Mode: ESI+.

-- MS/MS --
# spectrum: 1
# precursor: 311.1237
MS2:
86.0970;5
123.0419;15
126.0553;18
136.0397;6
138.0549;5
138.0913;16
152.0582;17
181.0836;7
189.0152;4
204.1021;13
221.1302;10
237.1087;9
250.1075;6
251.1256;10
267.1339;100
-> Losses from the precursor: CO2 to 267.1339. Tentative formulas, best first: C14H19N2O6+ (81% of fragment height). The first would be C14H18N2O6 as [M+H]+. If C14H19N2O6+: assigned ions: 267.1339 C13H19N2O4+, 250.1075 C13H16NO4+, 221.1302 C12H17N2O2+, 204.1021 C12H14NO2+, 189.0152 C5H5N2O6+, 138.0913 C8H12NO+, 138.0549 C7H8NO2+, 136.0397 C7H6NO2+, 126.0553 C6H8NO2+, 86.0970 C5H12N+. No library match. Elutes at 594 s.

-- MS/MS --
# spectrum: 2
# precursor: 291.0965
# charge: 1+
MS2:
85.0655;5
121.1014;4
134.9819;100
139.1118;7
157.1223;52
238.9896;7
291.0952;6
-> Tentative formulas, best first: C10H21NaO6P+ (78% of fragment height). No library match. Elutes at 596 s.

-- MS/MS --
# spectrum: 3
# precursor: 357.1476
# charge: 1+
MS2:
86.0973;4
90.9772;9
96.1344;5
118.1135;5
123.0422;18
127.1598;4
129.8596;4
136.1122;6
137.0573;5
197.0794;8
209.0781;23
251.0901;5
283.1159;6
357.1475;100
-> Small ions: 136.1122 C9H14N+, 86.0973 C5H12N+. Commonly read as 86.0973 (leucine or isoleucine immonium), though other structures fit. Formula: undetermined. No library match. Elutes at 618 s.

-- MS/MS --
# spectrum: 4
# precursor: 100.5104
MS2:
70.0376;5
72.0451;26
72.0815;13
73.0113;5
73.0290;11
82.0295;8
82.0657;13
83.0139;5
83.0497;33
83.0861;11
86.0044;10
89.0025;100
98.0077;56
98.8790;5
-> Formula: undetermined. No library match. Elutes at 634 s.

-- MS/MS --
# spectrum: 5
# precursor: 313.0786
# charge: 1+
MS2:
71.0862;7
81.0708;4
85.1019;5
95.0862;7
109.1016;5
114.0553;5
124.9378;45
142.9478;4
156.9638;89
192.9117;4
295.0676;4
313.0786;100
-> Small ions: 114.0553 C5H8NO2+, 109.1016 C8H13+, 95.0862 C7H11+, 85.1019 C6H13+, 71.0862 C5H11+. Formula: undetermined. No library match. Elutes at 645 s.

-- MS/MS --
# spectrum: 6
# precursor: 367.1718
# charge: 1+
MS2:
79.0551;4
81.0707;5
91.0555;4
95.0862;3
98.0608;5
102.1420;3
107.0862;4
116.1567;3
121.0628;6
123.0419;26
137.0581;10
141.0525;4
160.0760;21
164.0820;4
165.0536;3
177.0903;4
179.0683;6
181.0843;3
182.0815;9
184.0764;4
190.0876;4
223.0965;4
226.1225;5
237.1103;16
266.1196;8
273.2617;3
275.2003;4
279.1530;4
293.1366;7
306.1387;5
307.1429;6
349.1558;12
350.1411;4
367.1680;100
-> Small ions: 107.0862 C8H11+, 98.0608 C5H8NO+, 95.0862 C7H11+, 81.0707 C6H9+, 79.0551 C6H7+. Formula: undetermined. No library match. Elutes at 660 s.

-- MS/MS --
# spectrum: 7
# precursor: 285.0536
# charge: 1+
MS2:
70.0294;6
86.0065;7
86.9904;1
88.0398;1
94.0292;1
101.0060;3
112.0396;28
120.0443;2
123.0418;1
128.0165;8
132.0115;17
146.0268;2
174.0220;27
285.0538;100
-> Tentative formulas, best first: C11H13N2O5S+ (88% of fragment height). The first would be C11H12N2O5S as [M+H]+. If C11H13N2O5S+: main product ions: 174.0220 C6H8NO3S+, 146.0268 C5H8NO2S+, 132.0115 C4H6NO2S+, 128.0165 C5H6NOS+, 120.0443 C7H6NO+, 112.0396 C5H6NO2+, 101.0060 C4H5OS+, 94.0292 C5H4NO+, 88.0398 C3H6NO2+, 86.9904 C3H3OS+, 86.0065 C3H4NS+, 70.0294 C3H4NO+. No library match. Elutes at 676 s.

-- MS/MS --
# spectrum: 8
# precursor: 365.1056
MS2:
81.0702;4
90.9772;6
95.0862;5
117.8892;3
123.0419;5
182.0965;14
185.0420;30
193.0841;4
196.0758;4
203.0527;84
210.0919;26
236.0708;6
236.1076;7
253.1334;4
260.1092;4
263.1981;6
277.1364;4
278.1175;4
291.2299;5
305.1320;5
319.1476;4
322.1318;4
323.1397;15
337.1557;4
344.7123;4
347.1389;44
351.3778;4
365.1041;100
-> Losses from the precursor: C6H10O5 to 203.0527, C6H12O6 to 185.0420. Small ions: 95.0862 C7H11+, 81.0702 C6H9+. Formula: undetermined. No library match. Elutes at 755 s.

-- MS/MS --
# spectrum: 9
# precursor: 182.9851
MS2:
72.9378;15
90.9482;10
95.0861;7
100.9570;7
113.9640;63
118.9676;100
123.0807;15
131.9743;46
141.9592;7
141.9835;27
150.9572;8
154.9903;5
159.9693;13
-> Reads as inorganic or metal-containing ion. Elutes at 821 s.

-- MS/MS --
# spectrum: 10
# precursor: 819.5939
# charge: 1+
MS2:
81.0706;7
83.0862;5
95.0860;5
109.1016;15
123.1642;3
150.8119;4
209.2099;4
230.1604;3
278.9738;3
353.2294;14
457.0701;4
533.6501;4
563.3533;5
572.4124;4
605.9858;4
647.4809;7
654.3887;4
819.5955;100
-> Small ions: 109.1016 C8H13+, 95.0860 C7H11+, 83.0862 C6H11+, 81.0706 C6H9+. Formula: undetermined. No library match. Elutes at 821 s.

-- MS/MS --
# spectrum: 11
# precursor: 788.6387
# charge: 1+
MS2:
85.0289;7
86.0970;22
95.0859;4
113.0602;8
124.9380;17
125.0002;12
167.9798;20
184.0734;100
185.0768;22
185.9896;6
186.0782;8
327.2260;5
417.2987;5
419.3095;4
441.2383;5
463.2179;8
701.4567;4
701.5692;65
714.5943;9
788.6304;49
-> Small ions: 113.0602 C6H9O2+, 86.0970 C5H12N+, 85.0289 C4H5O2+. Formula: undetermined. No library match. Elutes at 838 s.

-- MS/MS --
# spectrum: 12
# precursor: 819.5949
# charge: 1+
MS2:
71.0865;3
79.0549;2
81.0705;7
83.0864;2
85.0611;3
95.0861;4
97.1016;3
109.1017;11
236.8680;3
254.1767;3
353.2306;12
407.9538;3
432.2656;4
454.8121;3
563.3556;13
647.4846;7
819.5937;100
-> Small ions: 109.1017 C8H13+, 97.1016 C7H13+, 95.0861 C7H11+, 83.0864 C6H11+, 81.0705 C6H9+, 79.0549 C6H7+. Formula: undetermined. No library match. Elutes at 843 s.

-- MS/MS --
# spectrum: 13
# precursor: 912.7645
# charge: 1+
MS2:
79.0549;33 C6H7+
81.0705;100 C6H9+
83.0860;19 C6H11+
91.0548;26 C7H7+
93.0704;47 C7H9+
95.0861;93 C7H11+
97.0651;10 C6H9O+
97.1017;15 C7H13+
105.0699;25 C8H9+
107.0859;32 C8H11+
109.1015;48 C8H13+
111.0805;7 C7H11O+
119.0859;14 C9H11+
121.1015;22 C9H13+
123.1172;18 C9H15+
125.0966;7 C8H13O+
131.0856;7 C10H11+
133.1015;18 C10H13+
135.1170;18 C10H15+
137.1331;8 C10H17+
147.1168;11 C11H15+
149.1328;16 C11H17+
161.1328;14 C12H17+
163.1490;8 C12H19+
175.1478;9 C13H19+
261.2205;16
279.2309;15
314.2498;6 C21H32NO+
337.2747;8 C21H37O3+
468.8206;6
491.3754;9 C30H51O5+
597.4820;14
599.5050;65 C39H67O4+
615.4984;97 C39H67O5+
851.6811;6
878.1479;6
-> Tentative composition C57H102NO7+. Elutes at 849 s.

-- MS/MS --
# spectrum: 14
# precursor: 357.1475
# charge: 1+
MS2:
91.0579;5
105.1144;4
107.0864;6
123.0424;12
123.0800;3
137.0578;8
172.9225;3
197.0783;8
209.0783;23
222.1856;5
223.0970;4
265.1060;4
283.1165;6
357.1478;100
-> Small ions: 107.0864 C8H11+, 105.1144 C3H13N4+. Formula: undetermined. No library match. Elutes at 861 s.

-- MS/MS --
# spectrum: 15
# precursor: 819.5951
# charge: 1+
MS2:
71.0862;3 C5H11+
74.0364;2
81.0707;5 C6H9+
83.0860;3 C6H11+
86.0244;3
95.0861;5 C7H11+
109.1012;11 C8H13+
125.0966;2 C8H13O+
353.2323;12
525.7822;2
563.3549;12
647.4846;8
819.5944;100 C46H84NaO10+ precursor
-> Likely formula C46H84O10 ([M+Na]+, ion C46H84NaO10+). Elutes at 866 s.

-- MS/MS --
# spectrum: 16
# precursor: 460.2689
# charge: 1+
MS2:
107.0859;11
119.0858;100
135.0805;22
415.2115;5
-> Tentative formulas, best first: C26H38NO6+ (83% of fragment height). If C26H38NO6+: fragments: 415.2115 C24H31O6+, 135.0805 C9H11O+, 119.0858 C9H11+, 107.0859 C8H11+. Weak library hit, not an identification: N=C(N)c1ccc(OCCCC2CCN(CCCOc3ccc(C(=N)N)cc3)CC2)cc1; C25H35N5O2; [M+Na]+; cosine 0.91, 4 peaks. Elutes at 907 s.

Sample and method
MS platform: Q Exactive
Run type: blank
Title: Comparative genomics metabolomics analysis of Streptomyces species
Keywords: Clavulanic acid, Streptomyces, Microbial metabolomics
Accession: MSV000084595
